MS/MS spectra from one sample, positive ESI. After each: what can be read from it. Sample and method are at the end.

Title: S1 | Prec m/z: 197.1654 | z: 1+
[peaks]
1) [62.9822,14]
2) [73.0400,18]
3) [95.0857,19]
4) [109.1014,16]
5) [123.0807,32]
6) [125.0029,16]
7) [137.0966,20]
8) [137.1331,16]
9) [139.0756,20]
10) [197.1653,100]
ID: Tentative composition C11H21N2O+. This spectrum alone may not be enough to confirm it. Retention 217 s.
Possible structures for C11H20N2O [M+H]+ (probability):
(1,7,7-trimethyl-2-bicyclo[2.2.1]heptanyl)urea, CC1(C)C2CCC1(C)C(NC(N)=O)C2 (0.11)
(1,3,3-trimethyl-2-bicyclo[2.2.1]heptanyl)urea, CC12CCC(C1)C(C)(C)C2NC(N)=O (0.10)
something else (0.79)
Assigned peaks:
73.0400: C2H5N2O+
95.0857: C7H11+
109.1014: C8H13+
123.0807: C8H11O+
137.0966: C9H13O+
137.1331: C10H17+
197.1653: C11H21N2O+ (precursor)

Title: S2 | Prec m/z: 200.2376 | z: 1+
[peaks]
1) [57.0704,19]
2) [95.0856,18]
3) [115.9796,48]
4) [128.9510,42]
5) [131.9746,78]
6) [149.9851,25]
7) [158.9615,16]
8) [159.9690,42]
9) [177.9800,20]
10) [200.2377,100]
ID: Tentative composition C13H30N+. This spectrum alone may not be enough to confirm it. Some main peaks are unassigned, so the spectrum may be mixed. Retention 271 s.

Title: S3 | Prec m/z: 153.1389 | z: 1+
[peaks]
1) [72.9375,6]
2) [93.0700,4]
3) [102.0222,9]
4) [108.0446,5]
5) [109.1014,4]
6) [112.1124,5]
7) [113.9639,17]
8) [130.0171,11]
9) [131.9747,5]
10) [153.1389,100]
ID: Ion formula C9H17N2+; adduct and structure open. Another ion of the same compound would help confirm this. Retention 350 s.

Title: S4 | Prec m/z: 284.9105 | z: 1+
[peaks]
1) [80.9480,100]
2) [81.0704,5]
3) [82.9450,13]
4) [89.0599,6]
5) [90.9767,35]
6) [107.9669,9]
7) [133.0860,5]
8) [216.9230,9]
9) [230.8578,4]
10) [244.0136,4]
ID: Likely inorganic or metal-containing ion. Retention 404 s.

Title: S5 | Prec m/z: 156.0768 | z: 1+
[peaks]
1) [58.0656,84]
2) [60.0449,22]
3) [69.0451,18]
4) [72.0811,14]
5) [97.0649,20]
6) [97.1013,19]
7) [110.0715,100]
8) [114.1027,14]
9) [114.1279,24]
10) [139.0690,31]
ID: Mass differences fit CH2O2 to 110.0715. Fragments with one fitting formula: 110.0715 C5H8N3+, 97.0649 C6H9O+, 72.0811 C4H10N+, 69.0451 C3H5N2+, 60.0449 C2H6NO+, 58.0656 C3H8N+. Possible markers: 110.0715 (histidine immonium). No confident formula. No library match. Retention 495 s.

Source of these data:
Mass spectrometer: Q Exactive
Study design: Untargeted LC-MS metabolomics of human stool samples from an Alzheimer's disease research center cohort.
This injection: run type: pooled QC
Dataset: U19 Stanford ADRC Samples
